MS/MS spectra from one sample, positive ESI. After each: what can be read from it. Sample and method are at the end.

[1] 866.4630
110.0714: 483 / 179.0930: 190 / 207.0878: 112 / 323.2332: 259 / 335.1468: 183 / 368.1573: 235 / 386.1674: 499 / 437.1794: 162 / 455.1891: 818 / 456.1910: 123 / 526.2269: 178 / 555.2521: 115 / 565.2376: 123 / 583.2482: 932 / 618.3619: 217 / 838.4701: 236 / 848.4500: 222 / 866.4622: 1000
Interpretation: Losses from the precursor: CO to 838.4701. Fragments with one fitting formula: 110.0714 C5H8N3+. Commonly read as 110.0714 (histidine immonium), though other structures fit. No confident formula. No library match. Eluted at 314 s.

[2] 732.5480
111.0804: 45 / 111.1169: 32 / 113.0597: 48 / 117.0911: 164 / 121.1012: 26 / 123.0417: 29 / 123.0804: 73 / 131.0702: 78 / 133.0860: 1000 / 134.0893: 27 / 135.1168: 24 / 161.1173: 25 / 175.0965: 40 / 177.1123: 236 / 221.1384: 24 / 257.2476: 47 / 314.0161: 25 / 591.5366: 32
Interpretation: Tentatively CCCCCCCCCCCCOCCOCCOCCOCCOCCOCCOCCOCCOCCOCCOCCOCCO or a related isomer (C36H74O13, [M+NH4]+). Likely class: Organooxygen compounds. Eluted at 466 s.
Structure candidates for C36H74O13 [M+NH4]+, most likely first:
CCCCCCCCCCCCOCCOCCOCCOCCOCCOCCOCCOCCOCCOCCOCCOCCO, p=0.55
something else, p=0.45
Peak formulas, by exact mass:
257.2476 C16H33O2+
177.1123 C8H17O4+
175.0965 C8H15O4+
133.0860 C6H13O3+
131.0702 C6H11O3+
123.0804 C8H11O+
117.0911 C6H13O2+
113.0597 C6H9O2+
111.0804 C7H11O+

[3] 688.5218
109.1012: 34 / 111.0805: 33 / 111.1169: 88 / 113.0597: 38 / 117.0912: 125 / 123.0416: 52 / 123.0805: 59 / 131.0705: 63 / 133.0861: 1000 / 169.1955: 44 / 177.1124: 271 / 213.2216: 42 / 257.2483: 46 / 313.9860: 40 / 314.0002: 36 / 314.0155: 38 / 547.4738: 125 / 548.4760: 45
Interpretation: Tentatively CCCCCCCCCCCCOCCOCCOCCOCCOCCOCCOCCOCCOCCOCCOCCO or a related isomer (C34H70O12, [M+NH4]+). Likely class: Organooxygen compounds. Eluted at 467 s.
Structure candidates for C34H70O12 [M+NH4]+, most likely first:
CCCCCCCCCCCCOCCOCCOCCOCCOCCOCCOCCOCCOCCOCCOCCO, p=0.65
something else, p=0.35
Peak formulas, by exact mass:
257.2483 C16H33O2+
213.2216 C14H29O+
177.1124 C8H17O4+
169.1955 C12H25+
133.0861 C6H13O3+
131.0705 C6H11O3+
123.0805 C8H11O+
117.0912 C6H13O2+
111.1169 C8H15+

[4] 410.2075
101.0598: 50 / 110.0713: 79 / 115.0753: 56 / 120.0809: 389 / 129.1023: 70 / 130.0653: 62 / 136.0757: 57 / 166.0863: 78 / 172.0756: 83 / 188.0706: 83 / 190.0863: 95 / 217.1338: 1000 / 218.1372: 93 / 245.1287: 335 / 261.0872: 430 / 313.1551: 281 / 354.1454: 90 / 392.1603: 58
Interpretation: Tentatively Pro-Phe-Phe, O=C(O)C(Cc1ccccc1)NC(=O)C(Cc1ccccc1)NC(=O)C1CCCN1 or a related isomer (C23H27N3O4, [M+H]+). Likely class: Carboxylic acids and derivatives. Eluted at 199 s.
Structure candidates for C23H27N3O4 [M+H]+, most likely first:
Pro-Phe-Phe, O=C(O)C(Cc1ccccc1)NC(=O)C(Cc1ccccc1)NC(=O)C1CCCN1, p=0.37
something else, p=0.63
Peak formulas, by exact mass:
354.1454 C19H20N3O4+ loss of C4H8
313.1551 C18H21N2O3+ loss of C5H7NO
261.0872 C13H13N2O4+ loss of C10H15N
245.1287 C14H17N2O2+ loss of C9H11NO2
217.1338 C13H17N2O+ loss of C10H11NO3
190.0863 C11H12NO2+
188.0706 C11H10NO2+
172.0756 C11H10NO+
166.0863 C9H12NO2+
136.0757 C8H10NO+
130.0653 C9H8N+
115.0753 C6H11O2+
110.0713 C5H8N3+
101.0598 C5H9O2+

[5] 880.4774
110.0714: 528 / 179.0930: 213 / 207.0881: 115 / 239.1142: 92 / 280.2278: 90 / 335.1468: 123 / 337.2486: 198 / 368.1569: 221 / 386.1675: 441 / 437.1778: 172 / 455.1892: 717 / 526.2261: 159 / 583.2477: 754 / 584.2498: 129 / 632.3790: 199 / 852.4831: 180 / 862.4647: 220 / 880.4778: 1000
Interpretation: Losses from the precursor: CO to 852.4831. Fragments with one fitting formula: 110.0714 C5H8N3+. Commonly read as 110.0714 (histidine immonium), though other structures fit. No confident formula. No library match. Eluted at 329 s.

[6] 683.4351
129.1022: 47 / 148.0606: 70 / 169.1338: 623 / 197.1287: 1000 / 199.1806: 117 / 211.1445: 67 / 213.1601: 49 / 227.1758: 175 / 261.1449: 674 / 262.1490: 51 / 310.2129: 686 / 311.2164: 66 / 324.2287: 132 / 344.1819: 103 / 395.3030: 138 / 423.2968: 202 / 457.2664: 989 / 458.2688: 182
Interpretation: Ion C33H59N6O9+, likely [M+H]+ of C33H58N6O9; structure open. A better scan would help confirm this. Eluted at 208 s.
Peak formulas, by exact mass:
457.2664 C21H37N4O7+
395.3030 C21H39N4O3+
344.1819 C15H26N3O6+
324.2287 C17H30N3O3+
310.2129 C16H28N3O3+
261.1449 C11H21N2O5+
227.1758 C12H23N2O2+
213.1601 C11H21N2O2+
211.1445 C11H19N2O2+
199.1806 C11H23N2O+
197.1287 C10H17N2O2+
169.1338 C9H17N2O+
148.0606 C5H10NO4+

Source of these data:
Organism or sample type: Bacillus sp. OK077
Acquired on: Q Exactive
Preparation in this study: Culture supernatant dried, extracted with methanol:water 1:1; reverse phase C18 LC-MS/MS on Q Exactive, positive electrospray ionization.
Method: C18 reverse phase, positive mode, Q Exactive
Medium: R2A
Material: culture supernatant
Strain: Bacillus sp. OK077
Extract: methanol-water (1:1)
Project: Populus trees 153 microbial isolates
